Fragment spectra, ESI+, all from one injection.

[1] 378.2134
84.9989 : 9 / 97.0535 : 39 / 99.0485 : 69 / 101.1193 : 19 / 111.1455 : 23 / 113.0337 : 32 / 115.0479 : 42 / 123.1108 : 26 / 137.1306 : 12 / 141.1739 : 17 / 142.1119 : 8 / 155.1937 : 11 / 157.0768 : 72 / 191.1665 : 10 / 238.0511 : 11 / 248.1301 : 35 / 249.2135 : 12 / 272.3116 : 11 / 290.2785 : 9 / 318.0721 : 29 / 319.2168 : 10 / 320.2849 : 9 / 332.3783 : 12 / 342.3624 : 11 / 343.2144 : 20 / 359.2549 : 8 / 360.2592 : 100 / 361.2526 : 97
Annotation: Best ion formula, uncertain: C17H32NO8+. This scan alone may not settle the call. It comes off at 580 s.

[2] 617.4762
301.2151 : 1 / 335.2205 : 1 / 337.2362 : 11 / 339.2513 : 28 [C18H36NaO4+] / 617.4766 : 100 [C36H66NaO6+ precursor]
Annotation: Best ion formula, uncertain: C36H66NaO6+. It comes off at 565 s.

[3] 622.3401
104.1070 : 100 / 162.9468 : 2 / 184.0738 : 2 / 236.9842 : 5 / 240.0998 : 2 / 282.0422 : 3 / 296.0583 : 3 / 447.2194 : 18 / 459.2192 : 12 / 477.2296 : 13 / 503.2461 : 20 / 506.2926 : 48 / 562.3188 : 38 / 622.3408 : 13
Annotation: Neutral losses: C2H4O2 to 562.3188. Low-mass fragments fit 104.1070 C5H14NO+. Formula: undetermined. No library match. It comes off at 554 s.

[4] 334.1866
95.0849 : 12 [C7H11+] / 97.0648 : 54 [C6H9O+] / 99.0441 : 43 [C5H7O2+] / 99.0811 : 9 [C6H11O+] / 101.0592 : 22 [C5H9O2+] / 109.0648 : 20 [C7H9O+] / 111.0809 : 15 [C7H11O+] / 113.0599 : 35 [C6H9O2+] / 114.0040 : 9 / 115.0759 : 28 [C6H11O2+] / 123.0806 : 20 [C8H11O+] / 125.0596 : 11 [C7H9O2+] / 131.0707 : 21 [C6H11O3+] / 149.0608 : 11 [C9H9O2+ loss of C6H19NO5] / 157.0864 : 12 [C8H13O3+ loss of C7H15NO4] / 169.0868 : 27 [C9H13O3+ loss of C6H15NO4] / 215.1285 : 100 [C11H19O4+ loss of C4H9NO3] / 219.8888 : 8 / 291.9343 : 11 / 294.0172 : 9 / 316.1910 : 19 / 316.2270 : 9
Annotation: Best ion formula, uncertain: C15H28NO7+. This spectrum alone may not be enough to confirm it. It comes off at 572 s.

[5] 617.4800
301.2163 : 1 / 319.2255 : 1 / 335.2206 : 2 / 336.2239 : 1 / 337.2363 : 16 / 339.2514 : 30 [C18H36NaO4+] / 617.4768 : 100 [C36H66NaO6+ precursor]
Annotation: Best ion formula, uncertain: C36H66NaO6+. It comes off at 576 s.

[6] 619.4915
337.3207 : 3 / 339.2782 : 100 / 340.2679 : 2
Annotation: Best ion formula, uncertain: C36H68NaO6+. This scan alone may not settle the call. It comes off at 580 s.

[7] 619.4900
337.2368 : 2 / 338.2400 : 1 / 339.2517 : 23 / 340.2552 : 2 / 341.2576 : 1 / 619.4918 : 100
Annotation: Best ion formula, uncertain: C36H68NaO6+. It comes off at 568 s.

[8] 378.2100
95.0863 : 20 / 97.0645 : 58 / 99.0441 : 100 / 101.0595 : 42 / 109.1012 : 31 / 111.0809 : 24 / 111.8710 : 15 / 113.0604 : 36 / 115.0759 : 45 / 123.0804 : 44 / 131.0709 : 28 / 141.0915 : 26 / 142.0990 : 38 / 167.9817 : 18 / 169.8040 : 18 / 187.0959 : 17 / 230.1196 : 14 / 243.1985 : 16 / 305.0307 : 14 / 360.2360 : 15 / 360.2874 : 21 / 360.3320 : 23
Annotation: Low-mass fragments fit 141.0915 C8H13O2+, 131.0709 C6H11O3+, 115.0759 C6H11O2+, 113.0604 C6H9O2+, 111.0809 C7H11O+, 109.1012 C8H13+, 95.0863 C7H11+. Tentative formulas, best first: C21H32NO3S+ (73% of fragment height). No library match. It comes off at 553 s.

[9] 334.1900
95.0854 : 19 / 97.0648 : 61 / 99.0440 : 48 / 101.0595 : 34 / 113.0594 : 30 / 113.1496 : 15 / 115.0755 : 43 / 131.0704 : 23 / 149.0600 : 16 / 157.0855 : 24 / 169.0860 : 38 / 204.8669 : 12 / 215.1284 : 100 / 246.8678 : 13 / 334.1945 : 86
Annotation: Low-mass fragments fit 95.0854 C7H11+. Formula: undetermined. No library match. It comes off at 552 s.

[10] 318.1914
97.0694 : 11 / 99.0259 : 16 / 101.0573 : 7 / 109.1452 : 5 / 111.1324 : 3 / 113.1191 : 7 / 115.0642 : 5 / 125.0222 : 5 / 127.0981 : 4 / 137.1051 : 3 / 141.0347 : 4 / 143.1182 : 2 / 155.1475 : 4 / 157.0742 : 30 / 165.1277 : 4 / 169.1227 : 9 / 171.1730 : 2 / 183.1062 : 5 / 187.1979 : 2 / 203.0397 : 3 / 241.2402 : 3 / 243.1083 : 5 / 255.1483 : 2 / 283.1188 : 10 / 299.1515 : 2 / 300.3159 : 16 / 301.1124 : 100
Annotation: Composition C15H28NO6+; not identified further. This scan alone may not settle the call. Much of the strong signal is not assigned to this ion. It comes off at 575 s.

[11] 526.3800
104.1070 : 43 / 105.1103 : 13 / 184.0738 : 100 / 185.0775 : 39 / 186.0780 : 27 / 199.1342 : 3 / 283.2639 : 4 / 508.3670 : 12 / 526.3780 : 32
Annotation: Best ion formula, uncertain: C26H55NO7P+. What was isolated is the M+2 isotope of that ion. It comes off at 556 s.

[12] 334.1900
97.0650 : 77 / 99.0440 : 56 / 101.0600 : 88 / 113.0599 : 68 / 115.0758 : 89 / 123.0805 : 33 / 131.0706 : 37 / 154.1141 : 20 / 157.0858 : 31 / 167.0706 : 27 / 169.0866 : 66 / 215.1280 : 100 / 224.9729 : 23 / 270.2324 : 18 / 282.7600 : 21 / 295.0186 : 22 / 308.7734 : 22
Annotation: Low-mass fragments fit 131.0706 C6H11O3+, 115.0758 C6H11O2+, 101.0600 C5H9O2+. Formula: undetermined. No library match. It comes off at 563 s.

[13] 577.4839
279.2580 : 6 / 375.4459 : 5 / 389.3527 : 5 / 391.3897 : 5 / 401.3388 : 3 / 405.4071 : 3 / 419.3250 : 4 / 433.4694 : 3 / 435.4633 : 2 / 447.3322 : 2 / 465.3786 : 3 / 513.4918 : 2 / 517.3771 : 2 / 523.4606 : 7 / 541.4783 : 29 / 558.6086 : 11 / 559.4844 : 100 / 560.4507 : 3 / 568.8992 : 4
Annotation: Best ion formula, uncertain: C36H65O5+. This scan alone may not settle the call. It comes off at 568 s.

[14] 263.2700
95.0855 : 4 / 104.9924 : 16 / 109.1015 : 4 / 121.1015 : 3 / 123.0808 : 3 / 123.1170 : 3 / 132.1386 : 100 [C7H18NO+ loss of C7H17NO] / 133.1014 : 2 / 135.1171 : 2 / 137.0964 : 3 / 149.1332 : 3 / 161.1324 : 2 / 175.1484 : 2 / 203.1072 : 4 / 203.1432 : 2 / 205.0851 : 2 / 217.1228 : 3 / 217.1589 : 4 / 221.1180 : 2 / 227.1434 : 2 / 245.1183 : 5 / 245.1542 : 9 / 245.1906 : 3 / 245.2271 : 13
Annotation: Best ion formula, uncertain: C14H35N2O2+. It comes off at 543 s.

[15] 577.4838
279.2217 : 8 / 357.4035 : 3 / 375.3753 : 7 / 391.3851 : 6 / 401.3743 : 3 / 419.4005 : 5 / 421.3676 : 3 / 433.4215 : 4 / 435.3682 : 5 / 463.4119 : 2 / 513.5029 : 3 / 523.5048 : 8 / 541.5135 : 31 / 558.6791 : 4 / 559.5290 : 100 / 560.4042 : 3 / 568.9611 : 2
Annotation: Composition C36H65O5+; not identified further. This scan alone may not settle the call. Much of the strong signal is not assigned to this ion. It comes off at 547 s.

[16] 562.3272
104.1070 : 100 [C5H14NO+] / 447.2193 : 3 / 503.2541 : 43 [C23H45KO7P+ loss of C3H9N] / 506.2898 : 2 / 543.4783 : 3 / 562.3259 : 14 [C26H54KNO7P+ precursor]
Annotation: A weak lead: LPC 18:0, C26H54NO7P, [M+K]+. It comes off at 550 s.

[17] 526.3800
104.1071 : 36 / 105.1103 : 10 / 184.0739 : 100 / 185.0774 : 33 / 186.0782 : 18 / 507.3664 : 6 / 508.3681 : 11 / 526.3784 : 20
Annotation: Best ion formula, uncertain: C26H55NO7P+. What was isolated is the M+2 isotope of that ion. It comes off at 546 s.

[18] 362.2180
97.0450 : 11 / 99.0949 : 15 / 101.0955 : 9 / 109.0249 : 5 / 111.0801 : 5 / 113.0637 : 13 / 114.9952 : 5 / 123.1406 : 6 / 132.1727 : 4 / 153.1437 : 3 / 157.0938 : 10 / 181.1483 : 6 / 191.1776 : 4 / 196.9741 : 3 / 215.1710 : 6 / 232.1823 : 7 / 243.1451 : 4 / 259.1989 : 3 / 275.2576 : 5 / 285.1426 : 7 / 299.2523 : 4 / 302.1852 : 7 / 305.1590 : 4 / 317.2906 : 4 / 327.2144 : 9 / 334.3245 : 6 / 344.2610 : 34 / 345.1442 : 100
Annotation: Composition C17H32NO7+; not identified further. This scan alone may not settle the call. It comes off at 560 s.

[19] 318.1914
95.0854 : 7 [C7H11+] / 97.0647 : 40 [C6H9O+] / 99.0440 : 100 [C5H7O2+] / 101.0598 : 14 [C5H9O2+] / 109.0648 : 5 [C7H9O+] / 111.0438 : 6 [C6H7O2+] / 111.0803 : 3 / 113.0598 : 9 [C6H9O2+] / 115.0754 : 33 [C6H11O2+] / 121.1017 : 3 / 123.0808 : 7 [C8H11O+ loss of C7H17NO5] / 125.0599 : 5 [C7H9O2+ loss of C8H19NO4] / 127.0753 : 5 [C7H11O2+ loss of C8H17NO4] / 137.0968 : 3 / 139.0747 : 2 / 141.0910 : 7 [C8H13O2+ loss of C7H15NO4] / 142.0989 : 2 / 143.0705 : 3 / 145.0496 : 3 / 157.0862 : 39 [C8H13O3+ loss of C7H15NO3] / 165.0913 : 2 / 169.0863 : 4 / 199.1329 : 2 / 203.0915 : 4 / 229.1440 : 4 / 267.0758 : 2 / 283.1208 : 3 / 318.1900 : 6 [C15H28NO6+ precursor]
Annotation: Likely formula C15H24O6 ([M+NH4]+, ion C15H28NO6+). It comes off at 574 s.
Candidates for C15H24O6 [M+NH4]+, with the chance of each: 0.11 CC=COC1C(C2COC(C)(C)O2)OC2OC(C)(C)OC21 | 0.89 none of these

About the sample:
Source: Homo sapiens
Acquired on: LTQ Velos ETD
Material: blood plasma
Method: LC-MS/MS lipidomics, positive mode
Data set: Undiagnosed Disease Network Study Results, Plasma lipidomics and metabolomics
